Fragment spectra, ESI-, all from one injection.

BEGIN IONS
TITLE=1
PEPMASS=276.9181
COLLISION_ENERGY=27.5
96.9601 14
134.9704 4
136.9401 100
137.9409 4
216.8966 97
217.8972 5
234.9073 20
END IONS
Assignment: Reads as inorganic or metal-containing ion.

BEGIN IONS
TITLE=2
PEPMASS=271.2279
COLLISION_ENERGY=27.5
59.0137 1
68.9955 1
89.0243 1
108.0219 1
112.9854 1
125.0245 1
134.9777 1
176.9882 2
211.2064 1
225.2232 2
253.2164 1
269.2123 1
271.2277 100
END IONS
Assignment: Ion formula C16H31O3-; adduct and structure open.

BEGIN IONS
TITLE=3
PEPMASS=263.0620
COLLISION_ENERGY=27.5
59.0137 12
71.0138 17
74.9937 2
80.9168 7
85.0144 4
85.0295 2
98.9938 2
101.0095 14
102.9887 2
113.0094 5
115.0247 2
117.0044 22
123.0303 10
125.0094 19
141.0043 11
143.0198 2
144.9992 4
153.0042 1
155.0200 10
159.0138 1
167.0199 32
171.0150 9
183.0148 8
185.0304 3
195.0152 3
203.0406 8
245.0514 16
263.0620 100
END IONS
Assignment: Mass differences fit H2O to 245.0514, C2H4O2 to 203.0406, C6H10O4 to 117.0044, C6H10O5 to 101.0095. Small ions: 59.0137 C2H3O2-. No formula scored well. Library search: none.

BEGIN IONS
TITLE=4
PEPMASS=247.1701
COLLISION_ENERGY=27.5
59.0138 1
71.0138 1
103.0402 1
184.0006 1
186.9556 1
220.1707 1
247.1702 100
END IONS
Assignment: Tentative composition C16H23O2-.

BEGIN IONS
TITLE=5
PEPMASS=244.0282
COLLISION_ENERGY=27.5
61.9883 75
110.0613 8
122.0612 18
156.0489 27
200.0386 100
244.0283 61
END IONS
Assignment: Tentative composition C9H10NO5S-.
Peak formulas, by exact mass: 244.0283 precursor; 200.0386 C8H10NO3S- (loss of CO2); 156.0489 C7H10NOS- (loss of C2O4); 122.0612 C7H8NO-; 110.0613 C6H8NO-

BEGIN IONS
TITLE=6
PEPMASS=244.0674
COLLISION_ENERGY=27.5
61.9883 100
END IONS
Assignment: Tentative composition C6H14NO9-.

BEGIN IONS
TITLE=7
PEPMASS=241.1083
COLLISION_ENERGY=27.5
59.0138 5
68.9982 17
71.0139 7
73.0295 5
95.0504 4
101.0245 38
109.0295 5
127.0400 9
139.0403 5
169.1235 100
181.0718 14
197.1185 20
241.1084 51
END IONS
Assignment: Tentative composition C12H17O5-. The call may need more than this one scan.
Peak formulas, by exact mass: 241.1084 precursor; 197.1185 C11H17O3- (loss of CO2); 169.1235 C10H17O2- (loss of C2O3); 139.0403 C7H7O3-; 127.0400 C6H7O3-; 109.0295 C6H5O2-; 101.0245 C4H5O3-; 95.0504 C6H7O-; 73.0295 C3H5O2-; 71.0139 C3H3O2-; 68.9982 C3HO2-; 59.0138 C2H3O2-

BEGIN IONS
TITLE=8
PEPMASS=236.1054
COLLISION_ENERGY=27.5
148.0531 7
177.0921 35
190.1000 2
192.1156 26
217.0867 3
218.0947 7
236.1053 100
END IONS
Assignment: Mass differences fit H2O to 218.0947, CO2 to 192.1156. No formula scored well. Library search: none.

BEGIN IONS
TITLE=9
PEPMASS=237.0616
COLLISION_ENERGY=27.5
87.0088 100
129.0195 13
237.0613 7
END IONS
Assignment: [M-H]- of C8H14O8; best candidate, uncertain: O=C(O)C(=O)CC(O)C(O)C(O)C(O)CO.
Possible structures for C8H14O8 [M-H]- (probability): O=C(O)C(=O)CC(O)C(O)C(O)C(O)CO, p=52%; 3-Deoxy-manno-oct-2-ulosonic acid, O=C(O)C1(O)CC(O)C(O)C(C(O)CO)O1, p=26%; not listed, p=22%
Peak formulas, by exact mass: 237.0613 precursor; 129.0195 C5H5O4-; 87.0088 C3H3O3-

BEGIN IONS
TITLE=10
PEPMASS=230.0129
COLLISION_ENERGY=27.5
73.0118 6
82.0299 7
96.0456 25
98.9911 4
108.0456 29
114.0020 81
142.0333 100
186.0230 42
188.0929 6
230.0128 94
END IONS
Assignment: [M-H]- of C8H9NO5S; best candidate, uncertain: O=C(O)C1CSC2(C(=O)O)CCC(=O)N12. Class: Carboxylic acids and derivatives.
Possible structures for C8H9NO5S [M-H]- (probability): O=C(O)C1CSC2(C(=O)O)CCC(=O)N12, p=54%; not listed, p=46%
Peak formulas, by exact mass: 230.0128 precursor; 186.0230 C7H8NO3S- (loss of CO2); 142.0333 C6H8NOS- (loss of C2O4); 114.0020 C4H4NOS-; 108.0456 C6H6NO-; 98.9911 C4H3OS-; 96.0456 C5H6NO-; 82.0299 C4H4NO-; 73.0118 C3H5S-

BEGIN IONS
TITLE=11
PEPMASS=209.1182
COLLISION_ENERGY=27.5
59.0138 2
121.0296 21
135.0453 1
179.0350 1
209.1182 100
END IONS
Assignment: Tentative composition C12H17O3-. The call may need more than this one scan.
Peak formulas, by exact mass: 209.1182 precursor; 135.0453 C8H7O2- (loss of C4H10O); 121.0296 C7H5O2- (loss of C5H12O); 59.0138 C2H3O2-

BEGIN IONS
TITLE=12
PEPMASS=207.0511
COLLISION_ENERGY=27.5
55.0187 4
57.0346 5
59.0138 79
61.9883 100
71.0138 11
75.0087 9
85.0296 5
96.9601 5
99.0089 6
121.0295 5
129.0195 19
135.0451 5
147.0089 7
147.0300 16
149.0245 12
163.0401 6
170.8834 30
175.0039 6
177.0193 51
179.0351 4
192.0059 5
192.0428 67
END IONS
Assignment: Ion formula C7H11O7-; adduct and structure open. Some main peaks are unassigned, so the spectrum may be mixed.

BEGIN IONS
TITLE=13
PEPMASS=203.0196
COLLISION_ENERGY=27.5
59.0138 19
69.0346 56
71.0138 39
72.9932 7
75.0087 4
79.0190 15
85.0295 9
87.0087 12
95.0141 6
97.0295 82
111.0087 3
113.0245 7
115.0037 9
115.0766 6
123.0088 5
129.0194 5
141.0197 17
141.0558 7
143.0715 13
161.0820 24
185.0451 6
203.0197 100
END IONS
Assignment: [M-H]- of C7H8O7; best candidate, uncertain: Daucic acid, O=C(O)C1=CC(O)C(O)C(C(=O)O)O1.
Possible structures for C7H8O7 [M-H]- (probability): Daucic acid, O=C(O)C1=CC(O)C(O)C(C(=O)O)O1, p=61%; O=C(O)CC(O)C1OC(=O)C(O)=C1O, p=4%; not listed, p=35%
Peak formulas, by exact mass: 203.0197 precursor; 141.0197 C6H5O4- (loss of CH2O3); 129.0194 C5H5O4- (loss of C2H2O3); 115.0037 C4H3O4- (loss of C3H4O3); 113.0245 C5H5O3- (loss of C2H2O4); 111.0087 C5H3O3- (loss of C2H4O4); 97.0295 C5H5O2-; 95.0141 C5H3O2-; 87.0087 C3H3O3-; 85.0295 C4H5O2-; 79.0190 C5H3O-; 75.0087 C2H3O3-; 72.9932 C2HO3-; 71.0138 C3H3O2-; 69.0346 C4H5O-; 59.0138 C2H3O2-

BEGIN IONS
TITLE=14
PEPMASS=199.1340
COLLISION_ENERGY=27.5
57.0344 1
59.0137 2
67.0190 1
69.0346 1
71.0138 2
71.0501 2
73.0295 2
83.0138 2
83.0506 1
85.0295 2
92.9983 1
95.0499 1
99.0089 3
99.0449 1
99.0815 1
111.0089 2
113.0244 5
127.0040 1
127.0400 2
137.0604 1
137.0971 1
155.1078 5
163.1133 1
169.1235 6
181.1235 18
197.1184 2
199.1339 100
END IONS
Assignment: Tentatively the lipid FA 11:1;O (C11H20O3, [M-H]-).
Peak formulas, by exact mass: 199.1339 precursor; 181.1235 C11H17O2- (loss of H2O); 169.1235 C10H17O2- (loss of CH2O); 163.1133 C11H15O- (loss of 2 H2O); 155.1078 C9H15O2- (loss of C2H4O); 137.0971 C9H13O- (loss of C2H6O2); 137.0604 C8H9O2- (loss of C3H10O); 127.0400 C6H7O3- (loss of C5H12); 113.0244 C5H5O3- (loss of C6H14); 99.0815 C6H11O-; 99.0449 C5H7O2-; 99.0089 C4H3O3-; 95.0499 C6H7O-; 85.0295 C4H5O2-; 83.0506 C5H7O-; 83.0138 C4H3O2-; 73.0295 C3H5O2-; 71.0501 C4H7O-; 71.0138 C3H3O2-; 69.0346 C4H5O-; 67.0190 C4H3O-; 59.0137 C2H3O2-; 57.0344 C3H5O-

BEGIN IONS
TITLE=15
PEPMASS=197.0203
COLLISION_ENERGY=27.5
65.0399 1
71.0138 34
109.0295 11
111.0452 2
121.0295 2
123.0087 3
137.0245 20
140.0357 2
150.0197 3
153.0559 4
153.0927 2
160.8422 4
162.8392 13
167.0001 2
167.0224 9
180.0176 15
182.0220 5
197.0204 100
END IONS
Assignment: [M-H]- of C7H6N2O5; probably 4,6-dinitro-o-cresol, Cc1cc([N+](=O)[O-])cc([N+](=O)[O-])c1O or a near isomer.
Possible structures for C7H6N2O5 [M-H]- (probability): 4,6-dinitro-o-cresol, Cc1cc([N+](=O)[O-])cc([N+](=O)[O-])c1O, p=47%; 4-methyl-2,6-dinitrophenol, Cc1cc([N+](=O)[O-])c(O)c([N+](=O)[O-])c1, p=12%; 2-methyl-3,5-dinitrophenol, Cc1c(O)cc([N+](=O)[O-])cc1[N+](=O)[O-], p=4%; not listed, p=37%
Peak formulas, by exact mass: 197.0204 precursor; 180.0176 C7H4N2O4-•; 109.0295 C6H5O2- (loss of CN2O3); 71.0138 C3H3O2-; 65.0399 C5H5-

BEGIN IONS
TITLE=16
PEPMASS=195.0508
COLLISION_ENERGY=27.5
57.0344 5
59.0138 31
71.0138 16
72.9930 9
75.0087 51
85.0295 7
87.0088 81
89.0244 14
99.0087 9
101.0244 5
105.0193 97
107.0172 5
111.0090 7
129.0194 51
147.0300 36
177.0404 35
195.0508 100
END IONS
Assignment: [M-H]- of C6H12O7; probably Gluconic acid, O=C(O)C(O)C(O)C(O)C(O)CO or a near isomer. Class: Organooxygen compounds.
Possible structures for C6H12O7 [M-H]- (probability): Gluconic acid, O=C(O)C(O)C(O)C(O)C(O)CO, p=85%; not listed, p=15%
Peak formulas, by exact mass: 195.0508 precursor; 177.0404 C6H9O6- (loss of H2O); 147.0300 C5H7O5- (loss of CH4O2); 129.0194 C5H5O4- (loss of CH6O3); 111.0090 C5H3O3- (loss of CH8O4); 105.0193 C3H5O4- (loss of C3H6O3); 101.0244 C4H5O3- (loss of C2H6O4); 99.0087 C4H3O3- (loss of C2H8O4); 89.0244 C3H5O3-; 87.0088 C3H3O3-; 85.0295 C4H5O2-; 75.0087 C2H3O3-; 72.9930 C2HO3-; 71.0138 C3H3O2-; 59.0138 C2H3O2-; 57.0344 C3H5O-

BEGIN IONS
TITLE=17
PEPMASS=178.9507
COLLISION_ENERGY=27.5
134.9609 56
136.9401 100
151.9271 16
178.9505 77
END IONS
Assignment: Reads as inorganic or metal-containing ion.

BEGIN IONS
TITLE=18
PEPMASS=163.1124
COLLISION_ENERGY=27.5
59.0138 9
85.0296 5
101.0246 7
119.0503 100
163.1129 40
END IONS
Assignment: Tentative composition C11H15O-.
Peak formulas, by exact mass: 163.1129 precursor; 119.0503 C8H7O- (loss of C3H8)

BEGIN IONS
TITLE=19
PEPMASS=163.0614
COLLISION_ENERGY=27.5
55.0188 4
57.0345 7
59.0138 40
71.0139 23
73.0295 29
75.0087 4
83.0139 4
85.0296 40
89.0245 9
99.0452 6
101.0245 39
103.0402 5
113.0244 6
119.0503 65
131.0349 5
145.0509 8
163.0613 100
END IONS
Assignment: Tentative composition C6H11O5-. The call may need more than this one scan.
Peak formulas, by exact mass: 163.0613 precursor; 145.0509 C6H9O4- (loss of H2O); 131.0349 C5H7O4- (loss of CH4O); 113.0244 C5H5O3- (loss of CH6O2); 103.0402 C4H7O3- (loss of C2H4O2); 101.0245 C4H5O3- (loss of C2H6O2); 99.0452 C5H7O2- (loss of CH2O2 + H2O); 89.0245 C3H5O3- (loss of C3H6O2); 85.0296 C4H5O2- (loss of C2H6O3); 83.0139 C4H3O2- (loss of C2H8O3); 75.0087 C2H3O3- (loss of C4H8O2); 73.0295 C3H5O2- (loss of C3H6O3); 71.0139 C3H3O2- (loss of C3H8O3); 59.0138 C2H3O2-; 57.0345 C3H5O-; 55.0188 C3H3O-

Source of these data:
Species named by the depositors: Gardenia jasminoides
Acquired on: Q Exactive
Project: Reference metabolome of Gardenia jasminoides, several tissues, redundant spectra removed
